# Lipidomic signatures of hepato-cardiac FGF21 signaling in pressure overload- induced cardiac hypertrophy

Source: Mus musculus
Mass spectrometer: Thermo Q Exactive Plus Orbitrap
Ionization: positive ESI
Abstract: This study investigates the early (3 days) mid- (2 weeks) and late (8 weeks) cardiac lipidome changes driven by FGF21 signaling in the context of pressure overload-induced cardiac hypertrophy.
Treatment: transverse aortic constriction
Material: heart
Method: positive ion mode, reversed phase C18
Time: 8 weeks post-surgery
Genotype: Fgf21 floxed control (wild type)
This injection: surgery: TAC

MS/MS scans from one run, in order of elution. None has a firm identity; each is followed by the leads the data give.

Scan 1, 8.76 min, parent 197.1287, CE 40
strong (>30%): 140.1071 [C8H14NO+ loss of C2H3NO] 72.0816 [C4H10N+] 179.1543 197.1283 [precursor] 70.0660 [C4H8N+] 154.1228 [C9H16NO+ loss of HNCO] 110.0969 [C7H12N+ loss of C3H5NO2] 58.0661 [C3H8N+] 180.1383 136.1122 [C9H14N+ loss of CH3NO2] 111.0809 [C7H11O+ loss of C3H6N2O] 125.0964 [C8H13O+ loss of C2H4N2O] 126.0917 [C7H12NO+ loss of C3H5NO] 84.0815 [C5H10N+] 99.0922 [C5H11N2+ loss of C5H6O2]
medium (5-30%): 56.0504 [C3H6N+] 110.0604 [C6H8NO+ loss of C4H9NO] 112.0761 [C6H10NO+ loss of C4H7NO] 124.1123 [C8H14N+ loss of C2H3NO2] 108.0813 [C7H10N+ loss of C3H7NO2] 150.1277 137.0959 [C9H13O+ loss of CH4N2O]
Likely formula C10H16N2O2 ([M+H]+, ion C10H17N2O2+). The spectrum may be mixed.

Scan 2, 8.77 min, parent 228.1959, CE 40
strong (>30%): 58.0661 [C3H8N+] 168.1127 74.0608 [C3H8NO+] 228.1948 [precursor]
medium (5-30%): 112.0761 [C6H10NO+] 84.0815 [C5H10N+] 125.0712 155.1179 198.1601 168.1372 113.0713 85.0767 167.1178 59.0613 128.1074 [C7H14NO+] 70.0660 [C4H8N+] 71.0499 [C4H7O+] 154.1226 [C9H16NO+ loss of C4H10O] 59.0501 [C3H7O+] 199.1439 124.0758 [C7H10NO+] 72.0816 [C4H10N+]
Tentative composition C13H26NO2+. The spectrum may be mixed.

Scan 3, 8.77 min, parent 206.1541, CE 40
strong (>30%): 149.1150 146.0965 [C10H12N+ loss of C3H8O] 148.1122 [C10H14N+ loss of C3H6O] 149.1061 131.0732 [C9H9N+•]
medium (5-30%): 134.0966 163.1304 122.0967 189.1362 161.1069 85.0767 58.0661 [C3H8N+] 108.0813 [C7H10N+ loss of C6H10O] 164.1063 120.0813 132.0811 [C9H10N+ loss of C4H10O] 105.0704 [C8H9+] 135.0917 94.0658 [C6H8N+] 70.0660 [C4H8N+] 162.1274 98.0970 [C6H12N+]
Likely formula C13H19NO ([M+H]+, ion C13H20NO+). The spectrum may be mixed.
Possible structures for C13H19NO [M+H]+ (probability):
CC(=O)CC(C)NCCc1ccccc1, p=41%
not listed, p=59%
